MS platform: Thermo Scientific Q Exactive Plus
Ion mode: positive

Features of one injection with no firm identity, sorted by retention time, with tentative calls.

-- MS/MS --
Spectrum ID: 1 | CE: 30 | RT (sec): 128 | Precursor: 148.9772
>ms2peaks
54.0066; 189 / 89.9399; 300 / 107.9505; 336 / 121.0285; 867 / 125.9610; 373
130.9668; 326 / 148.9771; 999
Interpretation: Reads as inorganic or metal-containing ion. The spectrum may be mixed.

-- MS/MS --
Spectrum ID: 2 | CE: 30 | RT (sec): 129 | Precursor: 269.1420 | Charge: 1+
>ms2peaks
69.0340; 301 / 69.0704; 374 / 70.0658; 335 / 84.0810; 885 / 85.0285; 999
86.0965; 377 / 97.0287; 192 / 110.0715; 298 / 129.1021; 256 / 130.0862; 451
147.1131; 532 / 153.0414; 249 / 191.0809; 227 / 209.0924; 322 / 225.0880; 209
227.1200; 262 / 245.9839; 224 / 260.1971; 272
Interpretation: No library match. No formula scored well. Low-mass fragments fit 129.1021 C6H13N2O+, 110.0715 C5H8N3+, 86.0965 C5H12N+, 84.0810 C5H10N+, 70.0658 C4H8N+, 69.0704 C5H9+, 69.0340 C4H5O+. Possible markers: 110.0715 (histidine immonium), 86.0965 (leucine or isoleucine immonium), 84.0810 (lysine or pipecolate immonium).

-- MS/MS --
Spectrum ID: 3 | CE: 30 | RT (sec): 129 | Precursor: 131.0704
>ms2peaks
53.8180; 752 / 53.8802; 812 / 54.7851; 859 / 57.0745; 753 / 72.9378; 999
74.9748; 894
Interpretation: Tentative composition C6H11O3+. Some main peaks are unassigned, so the spectrum may be mixed. The spectrum may be mixed.

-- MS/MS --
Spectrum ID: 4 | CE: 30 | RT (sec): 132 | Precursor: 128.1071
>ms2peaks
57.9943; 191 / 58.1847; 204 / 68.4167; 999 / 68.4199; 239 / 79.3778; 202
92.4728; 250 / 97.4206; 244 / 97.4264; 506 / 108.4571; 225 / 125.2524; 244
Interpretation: Ion formula C7H14NO+; adduct and structure open. Possibly formed in the source. Some main peaks are unassigned, so the spectrum may be mixed. The spectrum may be mixed.

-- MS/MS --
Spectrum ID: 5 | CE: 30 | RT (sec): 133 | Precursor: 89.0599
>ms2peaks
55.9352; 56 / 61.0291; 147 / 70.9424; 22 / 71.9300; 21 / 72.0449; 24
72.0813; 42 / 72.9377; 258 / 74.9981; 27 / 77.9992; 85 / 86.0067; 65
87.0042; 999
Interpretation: C4H9O2+; most likely C4H8O2 as [M+H]+. No structure assigned. Some main peaks are unassigned, so the spectrum may be mixed. The spectrum may be mixed.

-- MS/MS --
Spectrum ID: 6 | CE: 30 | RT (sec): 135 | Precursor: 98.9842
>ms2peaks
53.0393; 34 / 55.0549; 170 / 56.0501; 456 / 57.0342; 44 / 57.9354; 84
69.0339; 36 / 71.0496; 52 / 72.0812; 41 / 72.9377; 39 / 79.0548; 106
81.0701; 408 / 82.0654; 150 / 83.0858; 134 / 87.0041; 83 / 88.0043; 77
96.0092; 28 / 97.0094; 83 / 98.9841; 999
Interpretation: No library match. No formula scored well. The spectrum may be mixed.

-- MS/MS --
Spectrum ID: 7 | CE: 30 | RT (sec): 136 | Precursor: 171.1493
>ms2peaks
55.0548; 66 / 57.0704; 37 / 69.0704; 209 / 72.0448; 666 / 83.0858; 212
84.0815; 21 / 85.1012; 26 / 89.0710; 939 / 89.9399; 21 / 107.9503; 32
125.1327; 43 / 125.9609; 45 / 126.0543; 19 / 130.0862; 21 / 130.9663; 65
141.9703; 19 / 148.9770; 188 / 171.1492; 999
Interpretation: C9H19N2O+; most likely C9H18N2O as [M+H]+. No structure assigned.
Annotated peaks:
55.0548 C4H7+
69.0704 C5H9+
72.0448 C3H6NO+ (loss of C6H13N)
83.0858 C6H11+ (loss of C3H8N2O)
89.0710 C3H9N2O+ (loss of C6H10)
171.1492 C9H19N2O+ (precursor)
Possible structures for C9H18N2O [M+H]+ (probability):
3-Cyclohexyl-1,1-dimethylurea, CN(C)C(=O)NC1CCCCC1 27%
other 73%

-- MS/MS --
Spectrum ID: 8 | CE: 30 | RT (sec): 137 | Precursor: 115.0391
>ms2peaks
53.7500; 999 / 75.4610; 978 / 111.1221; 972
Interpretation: Tentative composition C5H7O3+. This ion alone may not settle the call. Some main peaks are unassigned, so the spectrum may be mixed. The spectrum may be mixed.

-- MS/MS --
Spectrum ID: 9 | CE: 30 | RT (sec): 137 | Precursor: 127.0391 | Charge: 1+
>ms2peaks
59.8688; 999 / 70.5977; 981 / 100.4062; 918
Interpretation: Tentative composition C6H7O3+. This ion alone may not settle the call. Some main peaks are unassigned, so the spectrum may be mixed. The spectrum may be mixed.

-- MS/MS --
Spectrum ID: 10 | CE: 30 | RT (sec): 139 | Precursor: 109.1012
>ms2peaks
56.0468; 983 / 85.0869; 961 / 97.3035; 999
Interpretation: Tentative composition C8H13+. Possibly formed in the source. Some main peaks are unassigned, so the spectrum may be mixed. The spectrum may be mixed.

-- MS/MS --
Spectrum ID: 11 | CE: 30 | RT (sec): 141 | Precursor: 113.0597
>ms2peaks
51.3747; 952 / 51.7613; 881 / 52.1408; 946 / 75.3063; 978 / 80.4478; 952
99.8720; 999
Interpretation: Tentative composition C6H9O2+. This scan alone may not settle the call. Some main peaks are unassigned, so the spectrum may be mixed. The spectrum may be mixed.

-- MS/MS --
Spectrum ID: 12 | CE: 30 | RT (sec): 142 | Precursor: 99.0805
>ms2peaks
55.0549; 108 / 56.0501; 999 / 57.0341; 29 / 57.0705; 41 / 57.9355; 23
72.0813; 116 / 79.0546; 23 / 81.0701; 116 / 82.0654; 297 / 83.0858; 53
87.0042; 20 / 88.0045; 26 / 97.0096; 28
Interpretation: Ion formula C6H11O+; adduct and structure open. Some main peaks are unassigned, so the spectrum may be mixed. The spectrum may be mixed.

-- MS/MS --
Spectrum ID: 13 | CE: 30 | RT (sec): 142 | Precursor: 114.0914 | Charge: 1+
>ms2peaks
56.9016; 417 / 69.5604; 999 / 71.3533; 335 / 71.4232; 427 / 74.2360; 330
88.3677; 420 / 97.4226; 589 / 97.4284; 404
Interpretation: Tentative composition C6H12NO+. Possibly formed in the source. Some main peaks are unassigned, so the spectrum may be mixed.

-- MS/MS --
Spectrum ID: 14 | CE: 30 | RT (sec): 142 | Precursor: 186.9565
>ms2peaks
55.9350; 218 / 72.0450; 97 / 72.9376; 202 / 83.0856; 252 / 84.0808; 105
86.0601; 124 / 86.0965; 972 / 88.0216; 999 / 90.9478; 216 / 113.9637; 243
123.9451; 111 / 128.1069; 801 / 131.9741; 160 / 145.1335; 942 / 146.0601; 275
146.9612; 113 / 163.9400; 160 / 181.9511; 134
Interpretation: Reads as inorganic or metal-containing ion. This scan alone may not settle the call. The spectrum may be mixed.

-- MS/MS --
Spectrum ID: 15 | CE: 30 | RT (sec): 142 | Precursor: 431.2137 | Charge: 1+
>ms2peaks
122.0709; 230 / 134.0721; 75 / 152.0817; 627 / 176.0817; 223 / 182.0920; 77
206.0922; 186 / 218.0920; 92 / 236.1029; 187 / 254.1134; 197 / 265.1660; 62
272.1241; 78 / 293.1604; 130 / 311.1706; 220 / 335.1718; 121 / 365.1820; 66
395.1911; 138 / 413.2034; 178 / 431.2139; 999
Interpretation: Tentative composition C18H31N4O8+.
Annotated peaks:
122.0709 C6H8N3+
134.0721 C7H8N3+
152.0817 C7H10N3O+
176.0817 C9H10N3O+
182.0920 C8H12N3O2+
206.0922 C10H12N3O2+
218.0920 C11H12N3O2+
236.1029 C11H14N3O3+
254.1134 C11H16N3O4+
265.1660 C13H21N4O2+
272.1241 C11H18N3O5+
335.1718 C16H23N4O4+ (loss of C2H8O4)
365.1820 C17H25N4O5+ (loss of CH6O3)
395.1911 C18H27N4O6+ (loss of 2 H2O)
413.2034 C18H29N4O7+ (loss of H2O)
431.2139 C18H31N4O8+ (precursor)
